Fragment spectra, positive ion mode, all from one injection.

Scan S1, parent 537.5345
{281.2952, 14%}[C18H37N2+] {282.2794, 100%}[C18H36NO+] {283.2818, 18%} {299.3055, 12%}[C18H39N2O+] {300.3089, 3%}
Annotation: [M+H]+ of C34H68N2O2; a weak lead is N-[2-(hexadecanoylamino)ethyl]hexadecanamide, CCCCCCCCCCCCCCCC(=O)NCCNC(=O)CCCCCCCCCCCCCCC or something close to it. Class: Fatty Acyls. RT 10.4 min.
Chance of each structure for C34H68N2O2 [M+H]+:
- N-[2-(hexadecanoylamino)ethyl]hexadecanamide, CCCCCCCCCCCCCCCC(=O)NCCNC(=O)CCCCCCCCCCCCCCC, p=68%
- none of these, p=32%

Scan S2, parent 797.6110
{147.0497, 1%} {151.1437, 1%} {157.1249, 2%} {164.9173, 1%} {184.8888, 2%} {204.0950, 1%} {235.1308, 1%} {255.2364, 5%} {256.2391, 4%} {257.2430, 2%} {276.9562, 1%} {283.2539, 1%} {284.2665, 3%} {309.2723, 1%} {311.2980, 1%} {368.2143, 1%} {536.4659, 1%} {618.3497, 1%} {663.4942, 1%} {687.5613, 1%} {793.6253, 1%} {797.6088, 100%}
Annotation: Tentative composition C44H86NaO10+. This ion alone may not settle the call. RT 10.5 min.

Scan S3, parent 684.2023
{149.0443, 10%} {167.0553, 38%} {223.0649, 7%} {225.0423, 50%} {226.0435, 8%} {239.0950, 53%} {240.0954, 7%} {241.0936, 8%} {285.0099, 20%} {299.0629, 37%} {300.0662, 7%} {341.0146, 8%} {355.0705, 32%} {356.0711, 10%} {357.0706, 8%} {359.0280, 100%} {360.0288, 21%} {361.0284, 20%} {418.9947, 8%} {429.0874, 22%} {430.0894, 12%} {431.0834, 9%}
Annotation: Reads as siloxane background ion. RT 10.7 min.

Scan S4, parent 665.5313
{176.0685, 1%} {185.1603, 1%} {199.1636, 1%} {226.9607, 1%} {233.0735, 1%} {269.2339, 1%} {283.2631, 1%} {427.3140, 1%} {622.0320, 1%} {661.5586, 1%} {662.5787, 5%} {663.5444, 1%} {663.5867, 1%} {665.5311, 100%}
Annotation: Reads as inorganic or metal-containing ion. This scan alone may not settle the call. RT 10.8 min.

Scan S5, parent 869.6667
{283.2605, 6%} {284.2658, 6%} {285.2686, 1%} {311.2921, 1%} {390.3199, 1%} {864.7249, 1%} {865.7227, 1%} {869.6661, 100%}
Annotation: Tentative composition C55H90NaO6+. This ion alone may not settle the call. RT 11.2 min.

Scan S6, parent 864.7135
{283.2630, 100%}[C18H35O2+] {284.2661, 22%} {285.2668, 2%}
Annotation: Tentative composition C55H94NO6+. RT 11.2 min.

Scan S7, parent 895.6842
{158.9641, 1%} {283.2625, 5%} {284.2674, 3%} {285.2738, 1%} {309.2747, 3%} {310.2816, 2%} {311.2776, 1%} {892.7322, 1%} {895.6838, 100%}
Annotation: Tentative composition C50H96NaO11+. This ion alone may not settle the call. RT 11.2 min.

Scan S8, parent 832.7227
{142.9399, 2%} {283.2651, 4%} {311.2949, 100%}[C20H39O2+] {312.2970, 25%} {313.2968, 3%} {339.3280, 2%}
Annotation: [M+NH4]+ of C48H94O9; a weak lead is CCCCCCCCCCCCCCCCCC(=O)OCCOCCOCCOCCOCCOCCOC(=O)CCCCCCCCCCCCCCCCC or something close to it. RT 11.2 min.
Chance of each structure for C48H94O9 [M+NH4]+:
- CCCCCCCCCCCCCCCCCC(=O)OCCOCCOCCOCCOCCOCCOC(=O)CCCCCCCCCCCCCCCCC, p=50%
- none of these, p=50%

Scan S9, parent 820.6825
{255.2325, 5%}[C16H31O2+] {283.2621, 100%}[C18H35O2+] {284.2677, 14%} {285.2690, 2%} {311.2920, 4%}[C20H39O2+] {327.2944, 2%}
Annotation: [M+NH4]+ of C46H90O10; a weak lead is CCCCCCCCCCCCCCCC(=O)OCCOCCOCCOCCOCCOCCOCCOC(=O)CCCCCCCCCCCCCCC or something close to it. RT 11.3 min.
Chance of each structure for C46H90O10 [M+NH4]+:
- CCCCCCCCCCCCCCCC(=O)OCCOCCOCCOCCOCCOCCOCCOC(=O)CCCCCCCCCCCCCCC, p=54%
- none of these, p=46%

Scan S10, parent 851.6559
{283.2632, 1%}[C18H35O2+] {284.2678, 1%} {309.2819, 1%} {310.2841, 1%} {851.6562, 100%}[C48H92NaO10+ precursor]
Annotation: Ion C48H92NaO10+, likely [M+Na]+ of C48H92O10; structure open. Class: Glycerolipids. This ion alone may not settle the call. RT 11.3 min.

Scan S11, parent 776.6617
{255.2317, 6%}[C16H31O2+] {283.2628, 100%}[C18H35O2+] {284.2679, 19%} {285.2708, 2%} {311.2937, 4%}[C20H39O2+] {312.2988, 2%} {776.6567, 2%}[C44H90NO9+ precursor]
Annotation: Tentative composition C44H90NO9+. RT 11.3 min.
Chance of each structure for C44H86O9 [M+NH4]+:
- CCCCCCCCCCCCCCCC(=O)OCCOCCOCCOCCOCCOCCOC(=O)CCCCCCCCCCCCCCC, p=45%
- none of these, p=55%

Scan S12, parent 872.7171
{176.1549, 2%} {280.2600, 2%} {283.2655, 5%} {309.2774, 100%}[C20H37O2+] {310.2840, 16%} {311.2889, 4%} {835.6682, 2%}
Annotation: Likely CCCCCCCCC=CCCCCCCCC(=O)OCCOCCOCCOCCOCCOCCOCCOC(=O)CCCCCCCC=CCCCCCCCC or a close isomer (C50H94O10, [M+NH4]+). RT 11.4 min.
Chance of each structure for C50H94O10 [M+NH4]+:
- CCCCCCCCC=CCCCCCCCC(=O)OCCOCCOCCOCCOCCOCCOCCOC(=O)CCCCCCCC=CCCCCCCCC, p=75%
- none of these, p=25%

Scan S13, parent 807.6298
{283.2623, 1%}[C18H35O2+] {284.2692, 1%} {310.2823, 1%} {807.6291, 100%}[C46H88NaO9+ precursor]
Annotation: Tentative composition C46H88NaO9+. This ion alone may not settle the call. RT 11.4 min.

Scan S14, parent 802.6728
{283.2625, 100%}[C18H35O2+] {284.2656, 21%} {309.2783, 93%}[C20H37O2+] {310.2818, 24%} {311.2840, 3%}
Annotation: Ion C46H92NO9+, likely [M+NH4]+ of C46H88O9; structure open. RT 11.4 min.
Chance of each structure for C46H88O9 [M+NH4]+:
- CCCCCCCCC=CCCCCCCCC(=O)OCCOCCOCCOCCOCCOCCOC(=O)CCCCCCCCCCCCCCC (in silico), p=19%
- none of these, p=81%

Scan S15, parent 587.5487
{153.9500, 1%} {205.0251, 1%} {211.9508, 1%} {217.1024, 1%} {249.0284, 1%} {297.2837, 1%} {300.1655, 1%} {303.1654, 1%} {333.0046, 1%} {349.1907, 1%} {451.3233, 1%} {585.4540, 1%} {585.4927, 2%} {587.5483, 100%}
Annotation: Composition C36H72N2NaO2+; not identified further. This ion alone may not settle the call. RT 11.4 min.

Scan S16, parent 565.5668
{225.0456, 2%} {281.2946, 22%}[C18H37N2+] {282.2797, 100%}[C18H36NO+] {283.2831, 20%} {299.3051, 19%}[C18H39N2O+] {300.3133, 5%} {309.3267, 16%}[C20H41N2+] {310.3108, 83%}[C20H40NO+] {311.3163, 16%} {312.3227, 2%} {327.3353, 10%}[C20H43N2O+] {328.3438, 3%} {340.8570, 2%} {441.1965, 2%} {563.3826, 3%} {565.5729, 4%}
Annotation: Likely N-[2-(hexadecanoylamino)ethyl]octadecanamide, CCCCCCCCCCCCCCCCCC(=O)NCCNC(=O)CCCCCCCCCCCCCCC or a close isomer (C36H72N2O2, [M+H]+). Class: Fatty Acyls. RT 11.4 min.
Chance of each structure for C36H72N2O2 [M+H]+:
- N-[2-(hexadecanoylamino)ethyl]octadecanamide, CCCCCCCCCCCCCCCCCC(=O)NCCNC(=O)CCCCCCCCCCCCCCC, p=73%
- none of these, p=27%

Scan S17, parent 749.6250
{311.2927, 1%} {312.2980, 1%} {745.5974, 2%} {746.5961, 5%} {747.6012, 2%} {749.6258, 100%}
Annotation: Composition C44H86NaO7+; not identified further. This ion alone may not settle the call. RT 11.7 min.

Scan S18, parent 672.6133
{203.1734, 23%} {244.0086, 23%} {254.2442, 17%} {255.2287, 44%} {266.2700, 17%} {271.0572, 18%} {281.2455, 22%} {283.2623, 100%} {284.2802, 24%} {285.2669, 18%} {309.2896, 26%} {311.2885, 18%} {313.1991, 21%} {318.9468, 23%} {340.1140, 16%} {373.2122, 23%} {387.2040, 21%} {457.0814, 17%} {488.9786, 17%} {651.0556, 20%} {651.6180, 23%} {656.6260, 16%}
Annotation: Tentative composition C40H82NO6+. Some main peaks are unassigned, so the spectrum may be mixed. RT 11.8 min.

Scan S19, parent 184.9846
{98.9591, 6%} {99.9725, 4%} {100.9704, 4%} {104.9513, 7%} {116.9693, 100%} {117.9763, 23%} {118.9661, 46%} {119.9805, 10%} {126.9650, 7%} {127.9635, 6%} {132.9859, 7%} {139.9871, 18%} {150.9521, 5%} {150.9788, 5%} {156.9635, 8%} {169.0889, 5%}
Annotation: Reads as inorganic or metal-containing ion. RT 11.9 min.

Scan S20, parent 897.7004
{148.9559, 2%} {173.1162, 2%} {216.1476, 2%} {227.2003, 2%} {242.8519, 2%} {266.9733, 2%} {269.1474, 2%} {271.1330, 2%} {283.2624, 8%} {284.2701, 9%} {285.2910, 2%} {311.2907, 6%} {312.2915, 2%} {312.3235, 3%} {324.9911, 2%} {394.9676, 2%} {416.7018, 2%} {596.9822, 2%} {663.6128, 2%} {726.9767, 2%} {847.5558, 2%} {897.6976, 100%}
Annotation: Composition C50H98NaO11+; not identified further. This ion alone may not settle the call. RT 12.1 min.

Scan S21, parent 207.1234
{107.0569, 7%} {108.0539, 7%} {109.0724, 7%} {118.0416, 8%} {121.0729, 6%} {124.0858, 55%}[C6H10N3+] {126.0527, 10%} {131.0681, 5%} {136.0408, 6%} {136.0898, 7%} {140.0834, 7%} {147.0889, 6%} {148.0864, 100%}[C8H10N3+] {150.0710, 9%} {150.1014, 6%}[C8H12N3+] {162.0940, 6%} {163.1370, 5%} {165.1126, 35%}[C8H13N4+] {166.1040, 10%} {188.0858, 6%} {190.1033, 8%} {207.1263, 6%}
Annotation: Tentative composition C10H15N4O+. This scan alone may not settle the call. RT 12.2 min.

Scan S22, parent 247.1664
{107.0604, 10%}[C6H7N2+] {108.0667, 2%} {124.0861, 100%}[C6H10N3+] {125.0889, 15%} {148.0870, 41%}[C8H10N3+] {149.0882, 5%} {165.1119, 13%}[C8H13N4+] {166.1167, 2%} {189.1135, 4%} {206.1389, 3%}
Annotation: Tentative composition C12H19N6+. RT 12.2 min.

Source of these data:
Organism or sample type: Actinomycetes
Data set: T ISH SEVEN STRAIN MODELLING
Accession: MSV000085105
